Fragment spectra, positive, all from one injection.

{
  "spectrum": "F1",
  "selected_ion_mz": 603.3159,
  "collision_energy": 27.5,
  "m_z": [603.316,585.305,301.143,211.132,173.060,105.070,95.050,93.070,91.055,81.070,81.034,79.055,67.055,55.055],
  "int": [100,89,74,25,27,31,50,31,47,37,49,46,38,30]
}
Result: Best ion formula, uncertain: C33H47O10+.
Annotated peaks: 55.055: C4H7+; 67.055: C5H7+; 79.055: C6H7+; 81.034: C5H5O+; 81.070: C6H9+; 91.055: C7H7+; 93.070: C7H9+; 95.050: C6H7O+; 105.070: C8H9+; 173.060: C11H9O2+; 211.132: C12H19O3+; 301.143: C18H21O4+; 585.305: C33H45O9+ (H2O lost); 603.316: C33H47O10+ (precursor)

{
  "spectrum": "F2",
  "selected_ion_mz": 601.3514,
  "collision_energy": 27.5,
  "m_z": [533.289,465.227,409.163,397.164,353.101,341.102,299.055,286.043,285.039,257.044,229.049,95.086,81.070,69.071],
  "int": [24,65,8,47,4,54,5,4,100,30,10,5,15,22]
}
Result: Likely formula C38H48O6 ([M+H]+, ion C38H49O6+). Likely class: Benzopyrans.
Annotated peaks: 69.071: C5H9+; 81.070: C6H9+; 95.086: C7H11+; 229.049: C13H9O4+; 257.044: C14H9O5+; 285.039: C15H9O6+; 299.055: C16H11O6+; 341.102: C19H17O6+; 397.164: C23H25O6+; 465.227: C28H33O6+; 533.289: C33H41O6+ (C5H8 lost)

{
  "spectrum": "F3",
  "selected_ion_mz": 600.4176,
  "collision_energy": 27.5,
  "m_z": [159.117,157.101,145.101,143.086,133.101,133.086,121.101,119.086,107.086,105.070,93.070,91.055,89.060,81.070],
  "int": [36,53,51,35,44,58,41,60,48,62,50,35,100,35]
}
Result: Fragments with one fitting formula: 159.117 C12H15+, 157.101 C12H13+, 145.101 C11H13+, 143.086 C11H11+, 133.101 C10H13+, 133.086 C6H13O3+, 121.101 C9H13+, 119.086 C9H11+, 107.086 C8H11+, 105.070 C8H9+, 93.070 C7H9+, 91.055 C7H7+, 89.060 C4H9O2+, 81.070 C6H9+.

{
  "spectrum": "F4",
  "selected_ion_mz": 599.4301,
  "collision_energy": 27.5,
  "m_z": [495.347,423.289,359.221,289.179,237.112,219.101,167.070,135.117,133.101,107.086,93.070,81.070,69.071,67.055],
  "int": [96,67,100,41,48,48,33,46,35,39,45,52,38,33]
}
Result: Best ion formula, uncertain: C37H59O6+.
Annotated peaks: 67.055: C5H7+; 69.071: C5H9+; 81.070: C6H9+; 93.070: C7H9+; 107.086: C8H11+; 133.101: C10H13+; 135.117: C10H15+; 167.070: C9H11O3+; 219.101: C13H15O3+; 237.112: C13H17O4+; 289.179: C18H25O3+; 359.221: C22H31O4+; 423.289: C28H39O3+; 495.347: C32H47O4+

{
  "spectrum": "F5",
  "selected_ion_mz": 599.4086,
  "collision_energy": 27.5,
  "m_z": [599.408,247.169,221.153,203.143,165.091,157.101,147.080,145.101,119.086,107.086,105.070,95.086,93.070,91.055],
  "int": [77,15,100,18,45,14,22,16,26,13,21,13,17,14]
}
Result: Best ion formula, uncertain: C40H55O4+.
Annotated peaks: 91.055: C7H7+; 93.070: C7H9+; 95.086: C7H11+; 105.070: C8H9+; 107.086: C8H11+; 119.086: C9H11+; 145.101: C11H13+; 147.080: C10H11O+; 157.101: C12H13+; 165.091: C10H13O2+; 203.143: C14H19O+; 221.153: C14H21O2+; 247.169: C16H23O2+; 599.408: C40H55O4+ (precursor)

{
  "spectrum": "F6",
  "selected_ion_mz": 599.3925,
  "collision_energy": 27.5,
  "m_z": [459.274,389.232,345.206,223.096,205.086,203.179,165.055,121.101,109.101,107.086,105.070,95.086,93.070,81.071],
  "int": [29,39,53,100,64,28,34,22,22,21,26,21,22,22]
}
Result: Likely formula C36H54O7 ([M+H]+, ion C36H55O7+).
Annotated peaks: 81.071: C6H9+; 93.070: C7H9+; 95.086: C7H11+; 105.070: C8H9+; 107.086: C8H11+; 109.101: C8H13+; 121.101: C9H13+; 165.055: C9H9O3+; 203.179: C15H23+; 205.086: C12H13O3+; 223.096: C12H15O4+; 345.206: C21H29O4+; 389.232: C23H33O5+; 459.274: C27H39O6+

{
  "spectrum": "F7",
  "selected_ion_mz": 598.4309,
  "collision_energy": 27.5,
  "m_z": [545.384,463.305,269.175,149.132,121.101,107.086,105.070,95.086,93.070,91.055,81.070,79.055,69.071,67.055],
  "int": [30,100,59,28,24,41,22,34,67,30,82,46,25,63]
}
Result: Likely formula C33H56O8 ([M+NH4]+, ion C33H60NO8+).
Annotated peaks: 67.055: C5H7+; 69.071: C5H9+; 79.055: C6H7+; 81.070: C6H9+; 91.055: C7H7+; 93.070: C7H9+; 95.086: C7H11+; 105.070: C8H9+; 107.086: C8H11+; 121.101: C9H13+; 149.132: C11H17+; 269.175: C15H25O4+; 545.384: C33H53O6+ (2 H2O + NH3 lost)

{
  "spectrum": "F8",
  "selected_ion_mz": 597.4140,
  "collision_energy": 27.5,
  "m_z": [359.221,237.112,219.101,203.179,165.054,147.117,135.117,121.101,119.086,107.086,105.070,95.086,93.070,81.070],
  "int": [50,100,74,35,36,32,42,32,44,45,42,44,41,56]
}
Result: Best ion formula, uncertain: C37H57O6+.
Annotated peaks: 81.070: C6H9+; 93.070: C7H9+; 95.086: C7H11+; 105.070: C8H9+; 107.086: C8H11+; 119.086: C9H11+; 121.101: C9H13+; 135.117: C10H15+; 147.117: C11H15+; 165.054: C9H9O3+; 203.179: C15H23+; 219.101: C13H15O3+; 237.112: C13H17O4+; 359.221: C22H31O4+

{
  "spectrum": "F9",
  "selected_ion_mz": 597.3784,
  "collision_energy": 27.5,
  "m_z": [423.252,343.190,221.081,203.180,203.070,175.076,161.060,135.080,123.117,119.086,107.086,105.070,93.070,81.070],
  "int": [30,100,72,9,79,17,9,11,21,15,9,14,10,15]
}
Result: Best ion formula, uncertain: C36H53O7+.
Annotated peaks: 81.070: C6H9+; 93.070: C7H9+; 105.070: C8H9+; 107.086: C8H11+; 119.086: C9H11+; 123.117: C9H15+; 135.080: C9H11O+; 161.060: C10H9O2+; 175.076: C11H11O2+; 203.070: C12H11O3+; 203.180: C15H23+; 221.081: C12H13O4+; 343.190: C21H27O4+; 423.252: C27H35O4+

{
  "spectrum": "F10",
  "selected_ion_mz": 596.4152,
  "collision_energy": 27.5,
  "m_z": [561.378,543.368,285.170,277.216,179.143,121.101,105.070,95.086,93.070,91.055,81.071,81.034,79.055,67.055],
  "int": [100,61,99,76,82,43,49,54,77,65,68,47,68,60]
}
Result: Best ion formula, uncertain: C33H58NO8+.
Annotated peaks: 67.055: C5H7+; 79.055: C6H7+; 81.034: C5H5O+; 81.071: C6H9+; 91.055: C7H7+; 93.070: C7H9+; 95.086: C7H11+; 105.070: C8H9+; 121.101: C9H13+; 179.143: C12H19O+; 277.216: C18H29O2+; 285.170: C15H25O5+; 543.368: C33H51O6+ (2 H2O + NH3 lost); 561.378: C33H53O7+ (H2O + NH3 lost)

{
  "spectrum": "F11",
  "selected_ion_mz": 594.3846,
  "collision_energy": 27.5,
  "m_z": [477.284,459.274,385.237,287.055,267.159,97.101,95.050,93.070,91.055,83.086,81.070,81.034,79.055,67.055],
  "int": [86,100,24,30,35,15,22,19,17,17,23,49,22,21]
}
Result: Fragments with one fitting formula: 97.101 C7H13+, 95.050 C6H7O+, 93.070 C7H9+, 91.055 C7H7+, 83.086 C6H11+, 81.070 C6H9+, 81.034 C5H5O+, 79.055 C6H7+, 67.055 C5H7+.

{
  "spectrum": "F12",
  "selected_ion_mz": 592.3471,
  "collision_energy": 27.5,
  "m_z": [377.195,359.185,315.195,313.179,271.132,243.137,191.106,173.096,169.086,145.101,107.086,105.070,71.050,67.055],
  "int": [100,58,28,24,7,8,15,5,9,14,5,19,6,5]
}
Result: Best ion formula, uncertain: C32H50NO9+.
Annotated peaks: 67.055: C5H7+; 71.050: C4H7O+; 105.070: C8H9+; 107.086: C8H11+; 145.101: C11H13+; 169.086: C9H13O3+; 173.096: C12H13O+; 191.106: C12H15O2+; 243.137: C16H19O2+; 313.179: C20H25O3+; 315.195: C20H27O3+; 359.185: C21H27O5+; 377.195: C21H29O6+

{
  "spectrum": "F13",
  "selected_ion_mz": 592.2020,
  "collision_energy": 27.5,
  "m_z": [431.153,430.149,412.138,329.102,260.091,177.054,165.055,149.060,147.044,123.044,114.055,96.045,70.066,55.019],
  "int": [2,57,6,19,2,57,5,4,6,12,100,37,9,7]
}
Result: Best ion formula, uncertain: C28H34NO13+.
Annotated peaks: 55.019: C3H3O+; 70.066: C4H8N+; 96.045: C5H6NO+; 114.055: C5H8NO2+; 123.044: C7H7O2+; 147.044: C9H7O2+; 165.055: C9H9O3+; 177.054: C10H9O3+; 329.102: C18H17O6+; 412.138: C22H22NO7+; 430.149: C22H24NO8+

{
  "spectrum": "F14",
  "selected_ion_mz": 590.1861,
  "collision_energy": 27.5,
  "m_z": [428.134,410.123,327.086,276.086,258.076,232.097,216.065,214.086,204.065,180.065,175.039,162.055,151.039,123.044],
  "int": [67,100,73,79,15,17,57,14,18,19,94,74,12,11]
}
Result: Mass differences fit C6H10O5 to 428.134, C6H12O6 to 410.123. Formula candidates: C28H32NO13+ (score 0.80, explains 100%). Assuming C28H32NO13+: peaks explained: 428.134 C22H22NO8+, 410.123 C22H20NO7+, 327.086 C18H15O6+, 276.086 C14H14NO5+, 258.076 C14H12NO4+, 232.097 C13H14NO3+, 216.065 C12H10NO3+, 214.086 C13H12NO2+, 204.065 C11H10NO3+, 180.065 C9H10NO3+, 175.039 C10H7O3+, 162.055 C9H8NO2+, 151.039 C8H7O3+, 123.044 C7H7O2+.

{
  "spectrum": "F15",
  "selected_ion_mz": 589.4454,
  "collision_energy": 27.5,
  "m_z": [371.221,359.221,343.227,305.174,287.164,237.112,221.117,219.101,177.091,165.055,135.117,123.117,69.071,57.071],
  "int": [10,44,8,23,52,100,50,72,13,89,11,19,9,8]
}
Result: Best ion formula, uncertain: C36H61O6+.
Annotated peaks: 57.071: C4H9+; 69.071: C5H9+; 123.117: C9H15+; 135.117: C10H15+; 165.055: C9H9O3+; 177.091: C11H13O2+; 219.101: C13H15O3+; 221.117: C13H17O3+; 237.112: C13H17O4+; 287.164: C18H23O3+; 305.174: C18H25O4+; 343.227: C22H31O3+; 359.221: C22H31O4+

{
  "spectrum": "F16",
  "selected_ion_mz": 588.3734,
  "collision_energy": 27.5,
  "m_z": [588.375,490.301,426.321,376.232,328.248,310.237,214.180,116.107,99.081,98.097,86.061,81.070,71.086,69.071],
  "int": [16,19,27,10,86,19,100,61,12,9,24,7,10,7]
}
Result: Mass differences fit C6H10O5 to 426.321. Formula candidates: C30H54NO10+ (score 0.75, explains 94%). Assuming C30H54NO10+: main product ions: 490.301 C24H44NO9+, 426.321 C24H44NO5+, 376.232 C18H34NO7+, 328.248 C18H34NO4+, 310.237 C18H32NO3+, 214.180 C12H24NO2+, 116.107 C6H14NO+, 99.081 C6H11O+, 98.097 C6H12N+, 86.061 C4H8NO+, 81.070 C6H9+, 71.086 C5H11+, 69.071 C5H9+.

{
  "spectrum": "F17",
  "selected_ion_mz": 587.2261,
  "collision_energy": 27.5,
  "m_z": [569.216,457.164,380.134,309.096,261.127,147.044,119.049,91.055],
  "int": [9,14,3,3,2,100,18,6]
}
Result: Formula candidates: C26H39N2O11S+ (score 0.60, explains 100%). Assuming C26H39N2O11S+: fragment formulas: 569.216 C26H37N2O10S+, 457.164 C20H29N2O8S+, 147.044 C9H7O2+, 119.049 C8H7O+, 91.055 C7H7+.

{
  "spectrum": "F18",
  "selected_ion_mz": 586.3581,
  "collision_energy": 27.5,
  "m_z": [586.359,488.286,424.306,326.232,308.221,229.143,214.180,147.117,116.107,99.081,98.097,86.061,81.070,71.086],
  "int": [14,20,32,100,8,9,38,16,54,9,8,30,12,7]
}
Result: Best ion formula, uncertain: C30H52NO10+.
Annotated peaks: 71.086: C5H11+; 81.070: C6H9+; 86.061: C4H8NO+; 98.097: C6H12N+; 99.081: C6H11O+; 116.107: C6H14NO+; 147.117: C11H15+; 214.180: C12H24NO2+; 229.143: C12H21O4+; 308.221: C18H30NO3+; 326.232: C18H32NO4+; 424.306: C24H42NO5+; 488.286: C24H42NO9+ (C6H10O lost); 586.359: C30H52NO10+ (precursor)

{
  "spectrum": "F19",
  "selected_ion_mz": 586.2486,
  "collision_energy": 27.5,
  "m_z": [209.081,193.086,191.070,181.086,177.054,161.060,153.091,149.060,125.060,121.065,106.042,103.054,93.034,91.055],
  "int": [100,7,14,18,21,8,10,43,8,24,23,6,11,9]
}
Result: Tentatively Citrusin B, COc1cc(C(O)C(CO)Oc2c(OC)cc(C=CCO)cc2OC)ccc1OC1OC(CO)C(O)C(O)C1O or a related isomer (C27H36O13, [M+NH4]+).
Ranked candidates for C27H36O13 [M+NH4]+: Citrusin B, COc1cc(C(O)C(CO)Oc2c(OC)cc(C=CCO)cc2OC)ccc1OC1OC(CO)C(O)C(O)C1O (30%); Guaiacylglycerol beta-sinapyl ether 7-O-glucoside, COc1cc(C(OC2OC(CO)C(O)C(O)C2O)C(CO)Oc2c(OC)cc(C=CCO)cc2OC)ccc1O (11%); COc1cc(C(O)C(CO)Oc2c(OC)cc(C=CCOC3OC(CO)C(O)C(O)C3O)cc2OC)ccc1O (3%); something else (56%)
Annotated peaks: 91.055: C7H7+; 93.034: C6H5O+; 103.054: C8H7+; 106.042: C7H6O+•; 121.065: C8H9O+; 125.060: C7H9O2+; 149.060: C9H9O2+; 153.091: C9H13O2+; 161.060: C10H9O2+; 177.054: C10H9O3+; 181.086: C10H13O3+; 191.070: C11H11O3+; 193.086: C11H13O3+; 209.081: C11H13O4+

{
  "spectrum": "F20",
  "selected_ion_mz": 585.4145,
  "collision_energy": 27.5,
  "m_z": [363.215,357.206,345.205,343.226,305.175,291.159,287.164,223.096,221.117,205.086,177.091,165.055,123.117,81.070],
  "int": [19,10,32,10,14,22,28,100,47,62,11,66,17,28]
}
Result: Best ion formula, uncertain: C36H57O6+.
Annotated peaks: 81.070: C6H9+; 123.117: C9H15+; 165.055: C9H9O3+; 177.091: C11H13O2+; 205.086: C12H13O3+; 221.117: C13H17O3+; 223.096: C12H15O4+; 287.164: C18H23O3+; 291.159: C17H23O4+; 305.175: C18H25O4+; 343.226: C22H31O3+; 345.205: C21H29O4+; 357.206: C22H29O4+

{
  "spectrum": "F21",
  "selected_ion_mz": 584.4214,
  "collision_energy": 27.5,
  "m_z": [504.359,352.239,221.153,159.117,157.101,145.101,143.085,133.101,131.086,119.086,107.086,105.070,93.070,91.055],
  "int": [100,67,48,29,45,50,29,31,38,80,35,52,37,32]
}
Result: Fragments with one fitting formula: 159.117 C12H15+, 157.101 C12H13+, 145.101 C11H13+, 143.085 C11H11+, 133.101 C10H13+, 131.086 C10H11+, 119.086 C9H11+, 107.086 C8H11+, 105.070 C8H9+, 93.070 C7H9+, 91.055 C7H7+. Formula candidates: C36H59NO3P+ (score 0.10, explains 100%).

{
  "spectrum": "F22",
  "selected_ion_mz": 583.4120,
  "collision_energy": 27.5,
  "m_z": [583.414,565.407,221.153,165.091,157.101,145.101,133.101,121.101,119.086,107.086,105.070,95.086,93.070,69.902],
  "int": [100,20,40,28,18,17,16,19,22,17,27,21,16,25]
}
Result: Likely formula C40H54O3 ([M+H]+, ion C40H55O3+). Likely class: Prenol lipids.
Annotated peaks: 93.070: C7H9+; 95.086: C7H11+; 105.070: C8H9+; 107.086: C8H11+; 119.086: C9H11+; 121.101: C9H13+; 133.101: C10H13+; 145.101: C11H13+; 157.101: C12H13+; 165.091: C10H13O2+; 221.153: C14H21O2+; 583.414: C40H55O3+ (precursor)

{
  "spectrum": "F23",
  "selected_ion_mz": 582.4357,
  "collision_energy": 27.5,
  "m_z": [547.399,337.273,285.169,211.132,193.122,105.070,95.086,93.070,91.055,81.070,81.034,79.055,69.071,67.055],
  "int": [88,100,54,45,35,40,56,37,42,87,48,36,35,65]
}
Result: Best ion formula, uncertain: C33H60NO7+.
Annotated peaks: 67.055: C5H7+; 69.071: C5H9+; 79.055: C6H7+; 81.034: C5H5O+; 81.070: C6H9+; 91.055: C7H7+; 93.070: C7H9+; 95.086: C7H11+; 105.070: C8H9+; 193.122: C12H17O2+; 211.132: C12H19O3+; 285.169: C15H25O5+; 337.273: C21H37O3+; 547.399: C33H55O6+ (H2O + NH3 lost)

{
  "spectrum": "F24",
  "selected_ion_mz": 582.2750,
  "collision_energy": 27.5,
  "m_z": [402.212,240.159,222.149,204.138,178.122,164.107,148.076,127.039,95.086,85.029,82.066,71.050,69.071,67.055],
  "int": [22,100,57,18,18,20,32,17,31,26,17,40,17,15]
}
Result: Likely formula C25H43NO14 ([M+H]+, ion C25H44NO14+).
Annotated peaks: 67.055: C5H7+; 69.071: C5H9+; 71.050: C4H7O+; 82.066: C5H8N+; 85.029: C4H5O2+; 95.086: C7H11+; 127.039: C6H7O3+; 148.076: C9H10NO+; 164.107: C10H14NO+; 178.122: C11H16NO+; 204.138: C13H18NO+; 222.149: C13H20NO2+; 240.159: C13H22NO3+; 402.212: C19H32NO8+

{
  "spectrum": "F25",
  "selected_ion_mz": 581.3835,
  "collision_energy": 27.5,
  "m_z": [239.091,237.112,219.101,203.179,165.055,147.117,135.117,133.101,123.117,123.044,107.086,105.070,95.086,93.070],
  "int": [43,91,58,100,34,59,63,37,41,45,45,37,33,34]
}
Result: Best ion formula, uncertain: C36H53O6+.
Annotated peaks: 93.070: C7H9+; 95.086: C7H11+; 105.070: C8H9+; 107.086: C8H11+; 123.044: C7H7O2+; 123.117: C9H15+; 133.101: C10H13+; 135.117: C10H15+; 147.117: C11H15+; 165.055: C9H9O3+; 203.179: C15H23+; 219.101: C13H15O3+; 237.112: C13H17O4+; 239.091: C12H15O5+

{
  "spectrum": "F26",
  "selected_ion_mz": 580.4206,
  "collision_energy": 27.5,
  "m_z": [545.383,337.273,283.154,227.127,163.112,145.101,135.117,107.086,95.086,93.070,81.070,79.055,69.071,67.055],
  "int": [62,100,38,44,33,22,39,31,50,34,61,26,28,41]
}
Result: Best ion formula, uncertain: C33H58NO7+.
Annotated peaks: 67.055: C5H7+; 69.071: C5H9+; 79.055: C6H7+; 81.070: C6H9+; 93.070: C7H9+; 95.086: C7H11+; 107.086: C8H11+; 135.117: C10H15+; 145.101: C11H13+; 163.112: C11H15O+; 227.127: C12H19O4+; 283.154: C15H23O5+; 337.273: C21H37O3+; 545.383: C33H53O6+ (H2O + NH3 lost)

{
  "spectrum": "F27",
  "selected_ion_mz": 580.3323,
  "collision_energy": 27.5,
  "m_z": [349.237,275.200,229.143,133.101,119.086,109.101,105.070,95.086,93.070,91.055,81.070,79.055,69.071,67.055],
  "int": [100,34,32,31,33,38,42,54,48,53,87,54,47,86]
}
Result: Formula candidates: C27H50NO12+ (score 0.72, explains 84%). If right, neutral C27H46O12, [M+NH4]+. Assuming C27H50NO12+: fragment formulas: 275.200 C18H27O2+, 229.143 C12H21O4+, 133.101 C10H13+, 119.086 C9H11+, 109.101 C8H13+, 105.070 C8H9+, 95.086 C7H11+, 93.070 C7H9+, 91.055 C7H7+, 81.070 C6H9+, 79.055 C6H7+, 69.071 C5H9+, 67.055 C5H7+.

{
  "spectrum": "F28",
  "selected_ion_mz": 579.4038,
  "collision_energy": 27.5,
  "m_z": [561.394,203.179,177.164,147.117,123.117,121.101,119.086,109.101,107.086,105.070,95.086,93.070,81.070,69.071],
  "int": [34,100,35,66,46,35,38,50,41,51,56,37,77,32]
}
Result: Likely formula C37H54O5 ([M+H]+, ion C37H55O5+).
Annotated peaks: 69.071: C5H9+; 81.070: C6H9+; 93.070: C7H9+; 95.086: C7H11+; 105.070: C8H9+; 107.086: C8H11+; 109.101: C8H13+; 119.086: C9H11+; 121.101: C9H13+; 123.117: C9H15+; 147.117: C11H15+; 177.164: C13H21+; 203.179: C15H23+; 561.394: C37H53O4+ (H2O lost)

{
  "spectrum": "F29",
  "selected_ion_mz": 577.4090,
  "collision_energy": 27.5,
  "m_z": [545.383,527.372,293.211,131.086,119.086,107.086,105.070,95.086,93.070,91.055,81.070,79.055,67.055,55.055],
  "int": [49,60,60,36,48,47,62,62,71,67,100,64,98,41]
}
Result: Likely formula C34H56O7 ([M+H]+, ion C34H57O7+).
Annotated peaks: 55.055: C4H7+; 67.055: C5H7+; 79.055: C6H7+; 81.070: C6H9+; 91.055: C7H7+; 93.070: C7H9+; 95.086: C7H11+; 105.070: C8H9+; 107.086: C8H11+; 119.086: C9H11+; 131.086: C10H11+; 293.211: C18H29O3+; 527.372: C33H51O5+ (CH6O2 lost); 545.383: C33H53O6+ (CH4O lost)

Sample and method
Study organism: Hypericum longistylum
Mass spectrometer: Q Exactive
Project: Reference metabolome of Hypericum longistylum, several tissues, redundant spectra removed
